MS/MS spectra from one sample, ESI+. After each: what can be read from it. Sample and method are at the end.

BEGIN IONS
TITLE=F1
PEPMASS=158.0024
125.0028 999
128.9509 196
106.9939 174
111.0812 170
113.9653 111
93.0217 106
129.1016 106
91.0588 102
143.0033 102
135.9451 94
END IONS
Formula: undetermined. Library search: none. Retention time: 2.3 min.

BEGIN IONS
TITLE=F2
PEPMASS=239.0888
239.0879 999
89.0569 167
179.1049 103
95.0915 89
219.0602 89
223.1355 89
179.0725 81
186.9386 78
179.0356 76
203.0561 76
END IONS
Best ion formula, uncertain: C10H16NaO5+. Retention time: 2.5 min.

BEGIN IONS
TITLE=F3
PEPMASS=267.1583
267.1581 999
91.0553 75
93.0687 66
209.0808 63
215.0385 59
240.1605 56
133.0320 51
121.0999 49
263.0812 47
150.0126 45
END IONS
Ion C15H23O4+, likely [M+H]+ of C15H22O4; structure open. Retention time: 2.6 min.

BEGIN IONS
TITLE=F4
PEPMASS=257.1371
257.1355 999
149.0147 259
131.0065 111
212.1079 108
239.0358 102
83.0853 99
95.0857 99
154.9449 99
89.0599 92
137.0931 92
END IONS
Small ions: 95.0857 C7H11+, 89.0599 C4H9O2+, 83.0853 C6H11+. Commonly read as 89.0599 (polyethylene glycol unit), though other structures fit. Formula: undetermined. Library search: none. Retention time: 2.7 min.

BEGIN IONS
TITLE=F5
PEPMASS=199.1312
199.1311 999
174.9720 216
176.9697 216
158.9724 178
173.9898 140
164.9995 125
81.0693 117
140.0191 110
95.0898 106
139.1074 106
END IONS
Best ion formula, uncertain: C11H19O3+. This spectrum alone may not be enough to confirm it. Some main peaks are unassigned, so the spectrum may be mixed. Retention time: 2.8 min.

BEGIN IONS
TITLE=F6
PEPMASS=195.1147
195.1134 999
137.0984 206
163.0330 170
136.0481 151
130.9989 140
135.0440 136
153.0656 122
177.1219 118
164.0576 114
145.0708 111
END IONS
Best ion formula, uncertain: C8H20O3P+. This spectrum alone may not be enough to confirm it. Some main peaks are unassigned, so the spectrum may be mixed. Retention time: 3.0 min.

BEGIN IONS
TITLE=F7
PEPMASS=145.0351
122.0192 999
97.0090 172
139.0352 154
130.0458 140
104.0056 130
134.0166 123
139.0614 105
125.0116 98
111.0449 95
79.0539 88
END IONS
Formula: undetermined. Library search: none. Retention time: 3.0 min.

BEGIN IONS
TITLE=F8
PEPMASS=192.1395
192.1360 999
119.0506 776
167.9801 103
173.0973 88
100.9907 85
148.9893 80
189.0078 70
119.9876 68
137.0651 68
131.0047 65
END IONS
Best ion formula, uncertain: C12H18NO+. Retention time: 3.2 min.

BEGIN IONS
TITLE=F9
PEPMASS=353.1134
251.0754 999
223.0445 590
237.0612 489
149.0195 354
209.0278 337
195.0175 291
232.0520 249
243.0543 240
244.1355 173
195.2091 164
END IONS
Likely calcium adduct ion: CaC15H23NO6+. This scan alone may not settle the call. Retention time: 3.6 min.

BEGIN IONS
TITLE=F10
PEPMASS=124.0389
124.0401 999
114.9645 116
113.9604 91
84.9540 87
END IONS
Best ion formula, uncertain: C6H6NO2+. Retention time: 3.8 min.

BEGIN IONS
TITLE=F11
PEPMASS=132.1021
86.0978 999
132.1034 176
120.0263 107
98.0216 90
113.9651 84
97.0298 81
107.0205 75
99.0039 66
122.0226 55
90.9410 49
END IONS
Composition C6H14NO2+; not identified further. This scan alone may not settle the call. Retention time: 4.2 min.

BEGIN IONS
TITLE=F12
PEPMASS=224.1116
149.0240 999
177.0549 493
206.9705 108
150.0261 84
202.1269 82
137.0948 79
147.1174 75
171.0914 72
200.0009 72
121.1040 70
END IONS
Small ions: 147.1174 C11H15+. Formula: undetermined. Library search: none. Retention time: 4.4 min.

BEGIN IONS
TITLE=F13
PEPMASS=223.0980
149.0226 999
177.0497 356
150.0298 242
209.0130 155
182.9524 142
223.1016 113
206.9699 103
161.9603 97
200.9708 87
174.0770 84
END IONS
Best ion formula, uncertain: C12H15O4+. Retention time: 4.4 min.
Peaks: 149.0226 C8H5O3+ (loss of C4H10O); 150.0298 C8H6O3+•
Candidates for C12H14O4 [M+H]+, with the chance of each: Diethyl phthalate, CCOC(=O)c1ccccc1C(=O)OCC 0.39; something else 0.61

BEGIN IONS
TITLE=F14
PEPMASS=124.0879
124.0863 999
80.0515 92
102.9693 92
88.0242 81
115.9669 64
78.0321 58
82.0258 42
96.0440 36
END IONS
Best ion formula, uncertain: C6H10N3+. This scan alone may not settle the call. Retention time: 4.9 min.

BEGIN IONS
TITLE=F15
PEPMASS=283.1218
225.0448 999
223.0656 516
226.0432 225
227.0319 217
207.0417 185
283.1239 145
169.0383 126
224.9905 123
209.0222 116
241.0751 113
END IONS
Losses from the precursor: C3H6 to 241.0751. Formula: undetermined. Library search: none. Retention time: 5.0 min.

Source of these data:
Mass spectrometer: maXis
Study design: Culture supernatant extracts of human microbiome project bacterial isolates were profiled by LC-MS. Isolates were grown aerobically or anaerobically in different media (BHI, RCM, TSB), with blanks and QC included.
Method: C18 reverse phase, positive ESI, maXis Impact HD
Run type: blank
Study: HMP cultures full set
